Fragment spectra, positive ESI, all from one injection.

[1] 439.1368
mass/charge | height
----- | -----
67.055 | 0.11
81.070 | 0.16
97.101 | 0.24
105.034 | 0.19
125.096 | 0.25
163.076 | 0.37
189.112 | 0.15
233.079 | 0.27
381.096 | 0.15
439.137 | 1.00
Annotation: C22H24NaO8+; most likely C22H24O8 as [M+Na]+. No structure assigned. It comes off at 263 s.
Assigned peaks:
67.055 = C5H7+
81.070 = C6H9+
97.101 = C7H13+
105.034 = C7H5O+
125.096 = C8H13O+
163.076 = C10H11O2+
189.112 = C9H17O4+
233.079 = C11H14NaO4+
381.096 = C19H18NaO7+ (C3H6O lost)
439.137 = C22H24NaO8+ precursor

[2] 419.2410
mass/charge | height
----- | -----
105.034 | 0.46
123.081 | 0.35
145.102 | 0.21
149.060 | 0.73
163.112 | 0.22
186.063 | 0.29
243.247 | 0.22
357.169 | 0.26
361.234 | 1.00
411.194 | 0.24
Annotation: Tentative formulas, best first: C22H36NaO6+ 0.16. By mass alone: 163.112 C11H15O+, 123.081 C8H11O+. It comes off at 251 s.

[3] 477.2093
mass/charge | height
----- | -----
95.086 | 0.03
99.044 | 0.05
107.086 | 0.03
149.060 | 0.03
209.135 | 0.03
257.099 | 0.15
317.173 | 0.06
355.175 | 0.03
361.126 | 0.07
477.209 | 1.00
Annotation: Best ion formula, uncertain: C23H34NaO9+. This scan alone may not settle the call. It comes off at 272 s.
Assigned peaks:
95.086 = C7H11+
99.044 = C5H7O2+
107.086 = C8H11+
149.060 = C9H9O2+
257.099 = C10H18NaO6+
317.173 = C17H26NaO4+
355.175 = C18H27O7+
361.126 = C17H22NaO7+
477.209 = C23H34NaO9+ precursor

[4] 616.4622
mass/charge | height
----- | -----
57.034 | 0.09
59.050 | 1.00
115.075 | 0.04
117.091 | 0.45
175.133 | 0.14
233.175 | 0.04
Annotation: [M+NH4]+ of C30H62O11, probably PPG (10), CC(O)COC(C)COC(C)COC(C)COC(C)COC(C)COC(C)COC(C)COC(C)COC(C)CO. Likely class: Organooxygen compounds. It comes off at 268 s.
Assigned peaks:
57.034 = C3H5O+
59.050 = C3H7O+
115.075 = C6H11O2+
117.091 = C6H13O2+
175.133 = C9H19O3+
Possible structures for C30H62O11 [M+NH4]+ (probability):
PPG (10), CC(O)COC(C)COC(C)COC(C)COC(C)COC(C)COC(C)COC(C)COC(C)COC(C)CO (0.81)
CC(O)COC(C)COC(C)COC(C)COC(C)COCC(C)OCC(C)OCC(C)OCC(C)OCC(C)O (0.06)
other (0.13)

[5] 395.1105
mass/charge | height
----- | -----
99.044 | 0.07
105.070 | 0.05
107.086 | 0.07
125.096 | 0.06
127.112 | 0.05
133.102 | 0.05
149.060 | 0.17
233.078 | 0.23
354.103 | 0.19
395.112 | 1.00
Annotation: Best ion formula, uncertain: C20H20NaO7+. This scan alone may not settle the call. It comes off at 256 s.
Assigned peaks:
99.044 = C5H7O2+
105.070 = C8H9+
107.086 = C8H11+
125.096 = C8H13O+
127.112 = C8H15O+
133.102 = C10H13+
149.060 = C9H9O2+
233.078 = C11H14NaO4+
395.112 = C20H20NaO7+ precursor

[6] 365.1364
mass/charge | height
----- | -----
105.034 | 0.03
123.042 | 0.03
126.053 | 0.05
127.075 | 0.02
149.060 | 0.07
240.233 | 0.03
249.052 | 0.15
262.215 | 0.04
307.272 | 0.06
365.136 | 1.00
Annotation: By mass alone: 127.075 C7H11O2+. It comes off at 257 s.

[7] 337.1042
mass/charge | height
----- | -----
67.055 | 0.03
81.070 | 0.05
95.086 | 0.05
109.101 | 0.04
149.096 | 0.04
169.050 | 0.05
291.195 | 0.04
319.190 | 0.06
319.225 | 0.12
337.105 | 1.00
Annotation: Best ion formula, uncertain: C18H18NaO5+. This scan alone may not settle the call. It comes off at 253 s.
Assigned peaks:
67.055 = C5H7+
81.070 = C6H9+
95.086 = C7H11+
109.101 = C8H13+
149.096 = C10H13O+
169.050 = C8H9O4+
337.105 = C18H18NaO5+ precursor

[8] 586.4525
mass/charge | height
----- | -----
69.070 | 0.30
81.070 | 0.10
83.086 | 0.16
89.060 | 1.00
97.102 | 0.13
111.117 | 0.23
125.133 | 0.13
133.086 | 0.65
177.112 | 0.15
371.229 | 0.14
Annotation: [M+NH4]+ of C29H60O10; a weak lead is CCCCCCCCCCCOCCOCCOCCOCCOCCOCCOCCOCCOCCO or something close to it. It comes off at 274 s.
Assigned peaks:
69.070 = C5H9+
81.070 = C6H9+
83.086 = C6H11+
89.060 = C4H9O2+
97.102 = C7H13+
111.117 = C8H15+
125.133 = C9H17+
133.086 = C6H13O3+
177.112 = C8H17O4+
371.229 = C16H35O9+
Possible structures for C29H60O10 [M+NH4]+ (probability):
CCCCCCCCCCCC(O)COCCOCCOCCOCCOCCOCCOCCOCCO (in silico) (0.11)
CCCCCCCCCCCOCCOCCOCCOCCOCCOCCOCCOCCOCCO (0.05)
other (0.84)

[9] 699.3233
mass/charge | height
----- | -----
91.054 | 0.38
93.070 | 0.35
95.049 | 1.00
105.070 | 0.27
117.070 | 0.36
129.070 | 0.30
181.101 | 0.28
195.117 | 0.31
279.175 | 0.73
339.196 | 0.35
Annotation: Best ion formula, uncertain: C34H51O15+. It comes off at 274 s.
Assigned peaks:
91.054 = C7H7+
93.070 = C7H9+
95.049 = C6H7O+
105.070 = C8H9+
117.070 = C9H9+
129.070 = C10H9+
181.101 = C14H13+
195.117 = C15H15+
279.175 = C20H23O+
339.196 = C22H27O3+

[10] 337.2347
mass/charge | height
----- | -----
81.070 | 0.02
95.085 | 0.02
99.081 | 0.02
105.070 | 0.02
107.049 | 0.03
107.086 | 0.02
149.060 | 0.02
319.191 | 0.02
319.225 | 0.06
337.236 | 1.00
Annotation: Best ion formula, uncertain: C18H34NaO4+. It comes off at 262 s.
Assigned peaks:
81.070 = C6H9+
95.085 = C7H11+
99.081 = C6H11O+
105.070 = C8H9+
107.049 = C7H7O+
107.086 = C8H11+
319.225 = C18H32NaO3+ (H2O lost)
337.236 = C18H34NaO4+ precursor

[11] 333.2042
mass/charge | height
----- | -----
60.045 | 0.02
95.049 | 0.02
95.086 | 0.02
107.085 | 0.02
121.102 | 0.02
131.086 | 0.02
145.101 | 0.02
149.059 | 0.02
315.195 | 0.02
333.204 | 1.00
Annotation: Best ion formula, uncertain: C18H30NaO4+. This scan alone may not settle the call. It comes off at 249 s.
Assigned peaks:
95.049 = C6H7O+
95.086 = C7H11+
107.085 = C8H11+
121.102 = C9H13+
131.086 = C10H11+
145.101 = C11H13+
149.059 = C9H9O2+
333.204 = C18H30NaO4+ precursor

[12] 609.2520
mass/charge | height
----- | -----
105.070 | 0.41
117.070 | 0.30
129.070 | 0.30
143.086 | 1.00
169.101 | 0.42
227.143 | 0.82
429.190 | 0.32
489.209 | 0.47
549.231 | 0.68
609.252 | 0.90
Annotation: C28H42NaO13+; most likely C28H42O13 as [M+Na]+. No structure assigned. It comes off at 256 s.
Assigned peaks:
105.070 = C8H9+
117.070 = C9H9+
129.070 = C10H9+
143.086 = C11H11+
169.101 = C13H13+
227.143 = C16H19O+
429.190 = C22H30NaO7+
489.209 = C24H34NaO9+
549.231 = C26H38NaO11+ (C2H4O2 lost)
609.252 = C28H42NaO13+ precursor

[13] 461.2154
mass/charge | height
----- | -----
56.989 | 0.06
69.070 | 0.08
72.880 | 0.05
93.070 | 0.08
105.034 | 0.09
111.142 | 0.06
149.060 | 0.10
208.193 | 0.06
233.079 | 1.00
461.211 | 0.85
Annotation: Tentative formulas, best first: C18H38O11P+ 0.17. By mass alone: 93.070 C7H9+, 69.070 C5H9+. It comes off at 250 s.

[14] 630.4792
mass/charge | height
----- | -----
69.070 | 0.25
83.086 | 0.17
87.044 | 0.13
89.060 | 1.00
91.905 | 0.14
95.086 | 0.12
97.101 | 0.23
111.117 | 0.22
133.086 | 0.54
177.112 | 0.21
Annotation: [M+NH4]+ of C31H64O11; a weak lead is CCCCCCCCCCCOCCOCCOCCOCCOCCOCCOCCOCCOCCOCCO or something close to it. It comes off at 274 s.
Assigned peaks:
69.070 = C5H9+
83.086 = C6H11+
87.044 = C4H7O2+
89.060 = C4H9O2+
95.086 = C7H11+
97.101 = C7H13+
111.117 = C8H15+
133.086 = C6H13O3+
177.112 = C8H17O4+
Possible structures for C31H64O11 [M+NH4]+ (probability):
CCCCCCCCCCCC(O)COCCOCCOCCOCCOCCOCCOCCOCCOCCO (in silico) (0.07)
CCCCCCCCCCCOCCOCCOCCOCCOCCOCCOCCOCCOCCOCCO (0.03)
other (0.90)

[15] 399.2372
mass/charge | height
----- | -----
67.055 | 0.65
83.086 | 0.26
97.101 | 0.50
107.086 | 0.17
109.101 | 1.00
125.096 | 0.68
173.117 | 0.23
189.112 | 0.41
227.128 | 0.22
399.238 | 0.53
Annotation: C21H35O7+; most likely C21H34O7 as [M+H]+. No structure assigned. It comes off at 251 s.
Assigned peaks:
67.055 = C5H7+
83.086 = C6H11+
97.101 = C7H13+
107.086 = C8H11+
109.101 = C8H13+
125.096 = C8H13O+
173.117 = C9H17O3+
189.112 = C9H17O4+
227.128 = C12H19O4+
399.238 = C21H35O7+ precursor

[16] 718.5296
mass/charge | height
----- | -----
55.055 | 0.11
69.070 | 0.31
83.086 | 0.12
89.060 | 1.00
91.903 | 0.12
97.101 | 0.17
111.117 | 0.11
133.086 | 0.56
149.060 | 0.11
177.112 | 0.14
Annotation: [M+NH4]+ of C35H72O13; a weak lead is CCCCCCCCCCCOCCOCCOCCOCCOCCOCCOCCOCCOCCOCCOCCOCCO or something close to it. It comes off at 274 s.
Assigned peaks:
55.055 = C4H7+
69.070 = C5H9+
83.086 = C6H11+
89.060 = C4H9O2+
97.101 = C7H13+
111.117 = C8H15+
133.086 = C6H13O3+
149.060 = C9H9O2+
177.112 = C8H17O4+
Possible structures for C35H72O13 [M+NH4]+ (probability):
CCCCCCCCCCCOCCOCCOCCOCCOCCOCCOCCOCCOCCOCCOCCOCCO (0.24)
other (0.76)

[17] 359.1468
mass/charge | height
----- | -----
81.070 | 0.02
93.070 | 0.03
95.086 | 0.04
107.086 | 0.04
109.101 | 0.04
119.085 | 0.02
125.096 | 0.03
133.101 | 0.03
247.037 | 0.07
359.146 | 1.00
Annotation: Best ion formula, uncertain: C18H24NaO6+. This scan alone may not settle the call. It comes off at 262 s.
Assigned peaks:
81.070 = C6H9+
93.070 = C7H9+
95.086 = C7H11+
107.086 = C8H11+
109.101 = C8H13+
119.085 = C9H11+
125.096 = C8H13O+
133.101 = C10H13+
359.146 = C18H24NaO6+ precursor

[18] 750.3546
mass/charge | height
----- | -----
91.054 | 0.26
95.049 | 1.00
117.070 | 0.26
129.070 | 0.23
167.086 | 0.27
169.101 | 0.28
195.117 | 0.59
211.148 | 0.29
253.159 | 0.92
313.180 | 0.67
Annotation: C34H56NO17+; most likely C34H52O17 as [M+NH4]+. No structure assigned. It comes off at 267 s.
Assigned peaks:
91.054 = C7H7+
95.049 = C6H7O+
117.070 = C9H9+
129.070 = C10H9+
167.086 = C13H11+
169.101 = C13H13+
195.117 = C15H15+
211.148 = C16H19+
253.159 = C18H21O+
313.180 = C20H25O3+

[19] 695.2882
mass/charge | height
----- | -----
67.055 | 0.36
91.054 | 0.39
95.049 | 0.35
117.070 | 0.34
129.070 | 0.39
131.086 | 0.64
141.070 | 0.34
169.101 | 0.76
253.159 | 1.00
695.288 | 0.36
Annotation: C32H48NaO15+; most likely C32H48O15 as [M+Na]+. No structure assigned. This ion alone may not settle the call. It comes off at 266 s.
Assigned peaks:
67.055 = C5H7+
91.054 = C7H7+
95.049 = C6H7O+
117.070 = C9H9+
129.070 = C10H9+
131.086 = C10H11+
141.070 = C11H9+
169.101 = C13H13+
253.159 = C18H21O+
695.288 = C32H48NaO15+ precursor

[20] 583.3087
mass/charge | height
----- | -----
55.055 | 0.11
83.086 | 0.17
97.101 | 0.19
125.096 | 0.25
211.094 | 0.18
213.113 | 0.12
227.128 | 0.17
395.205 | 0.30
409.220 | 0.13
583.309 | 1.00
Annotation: Best ion formula, uncertain: C28H48NaO11+. It comes off at 269 s.
Assigned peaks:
55.055 = C4H7+
83.086 = C6H11+
97.101 = C7H13+
125.096 = C8H13O+
211.094 = C9H16NaO4+
213.113 = C11H17O4+
227.128 = C12H19O4+
395.205 = C19H32NaO7+
409.220 = C20H34NaO7+
583.309 = C28H48NaO11+ precursor

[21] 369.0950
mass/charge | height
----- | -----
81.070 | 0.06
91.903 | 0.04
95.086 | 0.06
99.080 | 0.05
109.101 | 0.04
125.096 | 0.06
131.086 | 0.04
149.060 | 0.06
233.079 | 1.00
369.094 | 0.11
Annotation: Best ion formula, uncertain: C18H18NaO7+. It comes off at 263 s.
Assigned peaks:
81.070 = C6H9+
95.086 = C7H11+
99.080 = C6H11O+
109.101 = C8H13+
125.096 = C8H13O+
149.060 = C9H9O2+
233.079 = C11H14NaO4+
369.094 = C18H18NaO7+ precursor

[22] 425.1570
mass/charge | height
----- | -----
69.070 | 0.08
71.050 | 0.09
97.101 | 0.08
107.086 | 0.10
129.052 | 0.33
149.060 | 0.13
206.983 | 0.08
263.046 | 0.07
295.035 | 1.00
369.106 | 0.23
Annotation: Best ion formula, uncertain: C22H26NaO7+. This scan alone may not settle the call. It comes off at 258 s.

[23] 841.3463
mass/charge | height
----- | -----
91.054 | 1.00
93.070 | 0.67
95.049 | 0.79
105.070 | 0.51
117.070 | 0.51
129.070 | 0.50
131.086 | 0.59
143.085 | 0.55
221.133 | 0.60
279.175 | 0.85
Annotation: By mass alone: 143.085 C11H11+, 131.086 C10H11+, 129.070 C10H9+, 117.070 C9H9+, 105.070 C8H9+, 95.049 C6H7O+, 93.070 C7H9+, 91.054 C7H7+. It comes off at 274 s.

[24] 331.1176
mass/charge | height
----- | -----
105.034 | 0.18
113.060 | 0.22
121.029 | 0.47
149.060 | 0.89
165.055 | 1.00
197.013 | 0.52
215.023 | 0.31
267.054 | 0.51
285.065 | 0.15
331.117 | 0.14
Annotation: C18H19O6+; most likely C18H18O6 as [M+H]+. No structure assigned. It comes off at 253 s.
Assigned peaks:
105.034 = C7H5O+
113.060 = C6H9O2+
121.029 = C7H5O2+
149.060 = C9H9O2+
165.055 = C9H9O3+
331.117 = C18H19O6+ precursor
Possible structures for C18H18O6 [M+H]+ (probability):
O=C(OCCOCCOC(=O)c1ccc(O)cc1)c1ccccc1 (in silico) (0.09)
O=C(OCCOCCOC(=O)c1ccccc1O)c1ccccc1 (in silico) (0.08)
other (0.83)

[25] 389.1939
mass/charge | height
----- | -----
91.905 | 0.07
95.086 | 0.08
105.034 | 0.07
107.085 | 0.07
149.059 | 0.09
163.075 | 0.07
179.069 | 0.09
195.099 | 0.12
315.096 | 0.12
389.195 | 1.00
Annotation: Best ion formula, uncertain: C20H30NaO6+. It comes off at 264 s.
Assigned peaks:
95.086 = C7H11+
105.034 = C7H5O+
107.085 = C8H11+
149.059 = C9H9O2+
163.075 = C10H11O2+
179.069 = C8H12NaO3+
195.099 = C9H16NaO3+
389.195 = C20H30NaO6+ precursor

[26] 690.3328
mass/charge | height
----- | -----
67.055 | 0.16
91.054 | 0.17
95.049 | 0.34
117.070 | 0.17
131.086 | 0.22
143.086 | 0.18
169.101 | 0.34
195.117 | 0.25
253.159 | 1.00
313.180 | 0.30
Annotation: C32H52NO15+; most likely C32H48O15 as [M+NH4]+. No structure assigned. It comes off at 267 s.
Assigned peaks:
67.055 = C5H7+
91.054 = C7H7+
95.049 = C6H7O+
117.070 = C9H9+
131.086 = C10H11+
143.086 = C11H11+
169.101 = C13H13+
195.117 = C15H15+
253.159 = C18H21O+
313.180 = C20H25O3+

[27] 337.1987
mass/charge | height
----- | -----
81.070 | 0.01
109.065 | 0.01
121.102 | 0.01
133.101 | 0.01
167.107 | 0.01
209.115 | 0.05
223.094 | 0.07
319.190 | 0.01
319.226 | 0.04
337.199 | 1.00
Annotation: Best ion formula, uncertain: C17H30NaO5+. It comes off at 258 s.
Assigned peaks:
81.070 = C6H9+
109.065 = C7H9O+
121.102 = C9H13+
133.101 = C10H13+
167.107 = C10H15O2+
209.115 = C10H18NaO3+
223.094 = C10H16NaO4+
337.199 = C17H30NaO5+ precursor

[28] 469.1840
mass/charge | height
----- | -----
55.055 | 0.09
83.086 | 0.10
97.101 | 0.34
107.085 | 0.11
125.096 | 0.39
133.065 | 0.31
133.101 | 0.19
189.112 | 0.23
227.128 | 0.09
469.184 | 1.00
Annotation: By mass alone: 133.101 C10H13+, 125.096 C8H13O+, 107.085 C8H11+, 97.101 C7H13+, 83.086 C6H11+, 55.055 C4H7+. It comes off at 249 s.

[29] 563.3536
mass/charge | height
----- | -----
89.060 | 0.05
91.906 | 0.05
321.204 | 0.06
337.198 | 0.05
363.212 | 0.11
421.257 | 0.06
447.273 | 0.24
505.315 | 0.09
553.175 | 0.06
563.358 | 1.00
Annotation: Best ion formula, uncertain: C30H52NaO8+. This scan alone may not settle the call. It comes off at 260 s.
Assigned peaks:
321.204 = C17H30NaO4+
337.198 = C17H30NaO5+
421.257 = C22H38NaO6+
447.273 = C24H40NaO6+
505.315 = C27H46NaO7+ (C3H6O lost)
563.358 = C30H52NaO8+ precursor
Possible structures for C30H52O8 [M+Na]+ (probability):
CC(C)(O)C=CCC(C)(O)C1CCC(C)(C2CCC(C3(C)CCC(C(C)(O)CC=CC(C)(C)OO)O3)O2)O1 (0.15)
other (0.85)

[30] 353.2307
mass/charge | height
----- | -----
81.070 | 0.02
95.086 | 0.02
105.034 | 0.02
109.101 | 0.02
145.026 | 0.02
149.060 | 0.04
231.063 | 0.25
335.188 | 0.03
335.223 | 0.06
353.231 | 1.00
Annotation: Best ion formula, uncertain: C18H34NaO5+. This scan alone may not settle the call. It comes off at 263 s.

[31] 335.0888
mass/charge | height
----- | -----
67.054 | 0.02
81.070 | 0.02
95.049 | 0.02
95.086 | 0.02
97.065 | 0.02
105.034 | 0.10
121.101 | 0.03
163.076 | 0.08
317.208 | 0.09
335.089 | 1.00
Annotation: Best ion formula, uncertain: C18H16NaO5+. It comes off at 261 s.
Assigned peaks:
67.054 = C5H7+
81.070 = C6H9+
95.049 = C6H7O+
95.086 = C7H11+
97.065 = C6H9O+
105.034 = C7H5O+
163.076 = C10H11O2+
335.089 = C18H16NaO5+ precursor

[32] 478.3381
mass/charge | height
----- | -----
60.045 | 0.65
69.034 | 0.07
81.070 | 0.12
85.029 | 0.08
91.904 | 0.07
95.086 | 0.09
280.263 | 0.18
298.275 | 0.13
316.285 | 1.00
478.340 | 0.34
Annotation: Tentatively the lipid HexCer 18:0;O2 (C24H47NO8, [M+H]+). It comes off at 266 s.
Assigned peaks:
60.045 = C2H6NO+
69.034 = C4H5O+
81.070 = C6H9+
85.029 = C4H5O2+
95.086 = C7H11+
298.275 = C18H36NO2+
316.285 = C18H38NO3+
478.340 = C24H48NO8+ precursor

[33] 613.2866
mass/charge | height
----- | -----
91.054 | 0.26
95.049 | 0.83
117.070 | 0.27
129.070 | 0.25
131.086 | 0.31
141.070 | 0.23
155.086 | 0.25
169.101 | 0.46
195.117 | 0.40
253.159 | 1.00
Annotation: Tentative formulas, best first: C30H45O13+ 0.62; C31H41N4O9+ 0.11. Top candidate: [M+H]+ of C30H44O13. If C30H45O13+: peaks explained: 253.159 C18H21O+, 195.117 C15H15+, 169.101 C13H13+, 155.086 C12H11+, 141.070 C11H9+, 131.086 C10H11+, 129.070 C10H9+, 117.070 C9H9+, 95.049 C6H7O+, 91.054 C7H7+. It comes off at 264 s.

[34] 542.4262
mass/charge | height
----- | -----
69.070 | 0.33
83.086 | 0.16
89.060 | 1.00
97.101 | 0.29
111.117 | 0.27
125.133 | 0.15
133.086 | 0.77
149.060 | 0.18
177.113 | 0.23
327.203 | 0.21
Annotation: C27H60NO9+; most likely C27H56O9 as [M+NH4]+. No structure assigned. Likely class: Organooxygen compounds. It comes off at 271 s.
Assigned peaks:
69.070 = C5H9+
83.086 = C6H11+
89.060 = C4H9O2+
97.101 = C7H13+
111.117 = C8H15+
125.133 = C9H17+
133.086 = C6H13O3+
149.060 = C9H9O2+
177.113 = C8H17O4+
Possible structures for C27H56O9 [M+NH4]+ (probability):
CCCCCCCCCCCC(O)COCCOCCOCCOCCOCCOCCOCCO (in silico) (0.09)
CCCCCCCCCCCCOCOCCOCCOCCOCCOCCOCCOCCO (0.05)
other (0.86)

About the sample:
Organism or sample type: Homo sapiens
MS platform: Q Exactive
Study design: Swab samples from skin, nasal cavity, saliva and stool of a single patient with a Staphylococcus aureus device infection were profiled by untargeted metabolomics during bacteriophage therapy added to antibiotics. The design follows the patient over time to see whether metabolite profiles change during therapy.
Treatment: bacteriophage therapy with antibiotics
Material: skin swab
Time: day 18
Extract: ethanol-water (1:1)
Clinical group: Staphylococcus aureus device infection
Method: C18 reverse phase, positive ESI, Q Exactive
Project: Bacteriophage
Tags: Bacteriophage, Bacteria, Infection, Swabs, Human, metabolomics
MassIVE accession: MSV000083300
